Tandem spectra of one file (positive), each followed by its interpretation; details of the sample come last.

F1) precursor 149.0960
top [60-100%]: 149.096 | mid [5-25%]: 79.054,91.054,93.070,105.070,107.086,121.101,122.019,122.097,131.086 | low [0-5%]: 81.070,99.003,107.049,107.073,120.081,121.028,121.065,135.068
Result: Formula candidates: C10H13O+, score 0.92. If C10H13O+: fragment formulas: 131.086 C10H11+, 121.065 C8H9O+, 107.086 C8H11+, 107.049 C7H7O+, 105.070 C8H9+, 93.070 C7H9+, 91.054 C7H7+, 81.070 C6H9+, 79.054 C6H7+. Neutral losses: H2O to 131.086, C2H4 to 121.065, C2H2O to 107.086, C3H6 to 107.049. tR 198 s.

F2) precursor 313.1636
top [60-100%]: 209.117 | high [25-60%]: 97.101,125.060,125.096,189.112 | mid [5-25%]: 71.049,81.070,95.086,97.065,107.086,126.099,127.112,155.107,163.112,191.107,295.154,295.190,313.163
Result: Best ion formula, uncertain: C16H25O6+. May be an in-source fragment. tR 199 s.
Peak formulas, by exact mass: 313.163 C16H25O6+ (precursor); 295.154 C16H23O5+ (H2O lost); 209.117 C12H17O3+; 191.107 C12H15O2+; 189.112 C9H17O4+; 163.112 C11H15O+; 155.107 C9H15O2+; 127.112 C8H15O+; 125.060 C7H9O2+; 107.086 C8H11+; 97.101 C7H13+; 97.065 C6H9O+; 95.086 C7H11+; 81.070 C6H9+; 71.049 C4H7O+

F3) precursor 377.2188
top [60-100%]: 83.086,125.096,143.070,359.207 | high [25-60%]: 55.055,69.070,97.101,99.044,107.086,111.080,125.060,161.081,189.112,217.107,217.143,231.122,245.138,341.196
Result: Best ion formula, uncertain: C18H33O8+. Another ion of the same compound would help confirm this. tR 199 s.
Peak formulas, by exact mass: 359.207 C18H31O7+ (H2O lost); 341.196 C18H29O6+ (2 H2O lost); 245.138 C12H21O5+; 231.122 C11H19O5+; 217.143 C11H21O4+; 217.107 C10H17O5+; 189.112 C9H17O4+; 161.081 C7H13O4+; 143.070 C7H11O3+; 125.060 C7H9O2+; 111.080 C7H11O+; 107.086 C8H11+; 99.044 C5H7O2+; 97.101 C7H13+; 83.086 C6H11+; 69.070 C5H9+; 55.055 C4H7+

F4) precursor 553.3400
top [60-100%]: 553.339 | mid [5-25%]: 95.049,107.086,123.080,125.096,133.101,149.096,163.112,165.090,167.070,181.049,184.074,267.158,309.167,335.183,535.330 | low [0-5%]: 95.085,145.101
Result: Neutral losses: H2O to 535.330. Small ions: 145.101 C11H13+, 107.086 C8H11+, 95.085 C7H11+. tR 200 s.

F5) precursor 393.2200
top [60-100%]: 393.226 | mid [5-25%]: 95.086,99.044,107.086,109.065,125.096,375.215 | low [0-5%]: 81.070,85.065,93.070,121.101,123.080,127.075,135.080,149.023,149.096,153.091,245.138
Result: Small ions: 107.086 C8H11+, 95.086 C7H11+, 93.070 C7H9+, 81.070 C6H9+. tR 202 s.

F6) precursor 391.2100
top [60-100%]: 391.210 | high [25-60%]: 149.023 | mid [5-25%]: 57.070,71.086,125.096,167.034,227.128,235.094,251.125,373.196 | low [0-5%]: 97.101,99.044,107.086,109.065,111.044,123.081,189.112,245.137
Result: C20H32NaO6+; most likely C20H32O6 as [M+Na]+. No structure assigned. tR 202 s.
Peak formulas, by exact mass: 391.210 C20H32NaO6+ (precursor); 251.125 C12H20NaO4+; 235.094 C11H16NaO4+; 227.128 C12H19O4+; 189.112 C9H17O4+; 167.034 C8H7O4+; 149.023 C8H5O3+; 111.044 C6H7O2+; 109.065 C7H9O+; 107.086 C8H11+; 99.044 C5H7O2+; 97.101 C7H13+; 71.086 C5H11+; 57.070 C4H9+

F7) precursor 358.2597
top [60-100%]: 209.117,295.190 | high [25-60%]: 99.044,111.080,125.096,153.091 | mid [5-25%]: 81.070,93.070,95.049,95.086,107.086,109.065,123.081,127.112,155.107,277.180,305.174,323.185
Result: C19H36NO5+; most likely C19H32O5 as [M+NH4]+. No structure assigned. A better scan would help confirm this. tR 203 s.
Peak formulas, by exact mass: 295.190 C17H27O4+ (C2H9NO lost); 277.180 C17H25O3+ (C2H11NO2 lost); 155.107 C9H15O2+; 153.091 C9H13O2+; 127.112 C8H15O+; 111.080 C7H11O+; 109.065 C7H9O+; 107.086 C8H11+; 99.044 C5H7O2+; 95.086 C7H11+; 95.049 C6H7O+; 93.070 C7H9+; 81.070 C6H9+

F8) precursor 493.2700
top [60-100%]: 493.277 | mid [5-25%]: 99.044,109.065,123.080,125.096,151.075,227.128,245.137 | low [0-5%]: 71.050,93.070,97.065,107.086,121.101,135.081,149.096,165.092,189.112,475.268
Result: Formula candidates: C29H37N2O5+, score 0.18. Small ions: 165.092 C10H13O2+, 149.096 C10H13O+, 107.086 C8H11+, 97.065 C6H9O+, 93.070 C7H9+, 71.050 C4H7O+. tR 203 s.

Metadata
Organism or sample type: Homo sapiens
Mass spectrometer: Q Exactive
Preparation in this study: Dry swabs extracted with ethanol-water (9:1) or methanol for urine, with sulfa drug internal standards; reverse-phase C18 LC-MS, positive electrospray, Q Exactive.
Sample: material: vagina; clinical group: healthy; extract: ethanol-water (9:1); method: C18 positive ESI, Q Exactive
Data set: Amerindians UrbanizationGradient
Tags: feces, urine, skin, urban
